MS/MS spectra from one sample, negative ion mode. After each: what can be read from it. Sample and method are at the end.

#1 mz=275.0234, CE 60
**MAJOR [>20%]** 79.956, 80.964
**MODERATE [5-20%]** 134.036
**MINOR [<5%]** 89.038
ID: Ion formula probably C10H11O7S-. Elutes at 2.5 min.

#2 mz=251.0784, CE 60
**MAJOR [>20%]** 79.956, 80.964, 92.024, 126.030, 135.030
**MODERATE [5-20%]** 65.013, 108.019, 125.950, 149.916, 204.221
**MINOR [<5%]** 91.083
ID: Ion formula probably C9H15O8-. This scan alone may not settle the call. Some main peaks are unassigned, so the spectrum may be mixed. Elutes at 2.5 min.

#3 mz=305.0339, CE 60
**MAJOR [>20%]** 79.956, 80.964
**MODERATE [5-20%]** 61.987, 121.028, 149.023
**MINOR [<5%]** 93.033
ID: Ion formula probably C11H13O8S-. Elutes at 2.5 min.

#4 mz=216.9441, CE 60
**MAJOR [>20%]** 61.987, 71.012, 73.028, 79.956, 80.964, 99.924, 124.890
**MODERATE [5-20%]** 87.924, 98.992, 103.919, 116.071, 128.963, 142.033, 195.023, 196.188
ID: Likely inorganic or metal-containing ion. Elutes at 2.5 min.

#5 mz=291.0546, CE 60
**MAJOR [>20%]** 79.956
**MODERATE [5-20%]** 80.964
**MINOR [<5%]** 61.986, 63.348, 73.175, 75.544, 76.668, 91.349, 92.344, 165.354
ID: Likely inorganic or metal-containing ion. Elutes at 2.5 min.

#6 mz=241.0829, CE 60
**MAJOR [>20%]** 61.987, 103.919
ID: Likely inorganic or metal-containing ion. Elutes at 2.6 min.

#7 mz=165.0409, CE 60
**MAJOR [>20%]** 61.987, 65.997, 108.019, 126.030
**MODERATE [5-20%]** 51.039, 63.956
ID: Composition C6H5N4O2-; not identified further. Elutes at 2.6 min.

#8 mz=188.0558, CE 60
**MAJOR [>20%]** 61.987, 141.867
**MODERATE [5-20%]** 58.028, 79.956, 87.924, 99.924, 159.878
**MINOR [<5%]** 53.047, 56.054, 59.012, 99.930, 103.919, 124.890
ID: Ion formula probably C7H10NO5-. This scan alone may not settle the call. The spectrum may be mixed. Elutes at 2.6 min.

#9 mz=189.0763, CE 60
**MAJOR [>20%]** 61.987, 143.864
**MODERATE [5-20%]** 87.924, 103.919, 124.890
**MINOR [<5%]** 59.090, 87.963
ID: Likely inorganic or metal-containing ion. Elutes at 2.7 min.

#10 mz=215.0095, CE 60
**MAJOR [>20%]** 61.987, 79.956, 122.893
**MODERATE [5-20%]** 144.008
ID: Likely inorganic or metal-containing ion. The spectrum may be mixed. Elutes at 2.7 min.

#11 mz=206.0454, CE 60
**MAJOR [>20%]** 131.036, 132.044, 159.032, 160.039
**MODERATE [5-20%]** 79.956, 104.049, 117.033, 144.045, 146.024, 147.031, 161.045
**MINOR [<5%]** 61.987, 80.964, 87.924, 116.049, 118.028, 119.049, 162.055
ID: Ion formula probably C10H8NO4-. Elutes at 2.7 min.

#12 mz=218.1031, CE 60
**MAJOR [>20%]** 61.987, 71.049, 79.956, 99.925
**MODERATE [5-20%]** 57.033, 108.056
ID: Ion formula probably C9H16NO5-. This scan alone may not settle the call. Elutes at 2.8 min.

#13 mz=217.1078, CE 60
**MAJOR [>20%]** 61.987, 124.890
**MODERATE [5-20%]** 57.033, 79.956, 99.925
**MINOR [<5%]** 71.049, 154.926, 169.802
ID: Likely inorganic or metal-containing ion. Elutes at 2.8 min.

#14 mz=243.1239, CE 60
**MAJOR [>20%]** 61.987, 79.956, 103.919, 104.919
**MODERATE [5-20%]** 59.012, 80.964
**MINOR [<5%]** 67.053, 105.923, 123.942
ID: Likely inorganic or metal-containing ion. The spectrum may be mixed. Elutes at 2.9 min.

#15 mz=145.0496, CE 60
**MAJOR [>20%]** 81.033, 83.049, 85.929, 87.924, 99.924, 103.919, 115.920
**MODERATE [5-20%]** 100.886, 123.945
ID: Ion formula probably C6H9O4-. Some main peaks are unassigned, so the spectrum may be mixed. Elutes at 2.9 min.

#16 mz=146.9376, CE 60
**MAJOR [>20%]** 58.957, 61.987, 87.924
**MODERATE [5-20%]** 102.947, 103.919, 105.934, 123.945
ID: Likely inorganic or metal-containing ion. The spectrum may be mixed. Elutes at 2.9 min.

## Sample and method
Organism or sample type: Rattus norvegicus
Acquired on: Thermo Q Exactive Orbitrap
Health: CCl4-induced liver fibrosis
Time: 2 weeks
Treatment: normal saline (CCl4 model control)
Material: feces
Sample metadata: sample source: normal saline
Title: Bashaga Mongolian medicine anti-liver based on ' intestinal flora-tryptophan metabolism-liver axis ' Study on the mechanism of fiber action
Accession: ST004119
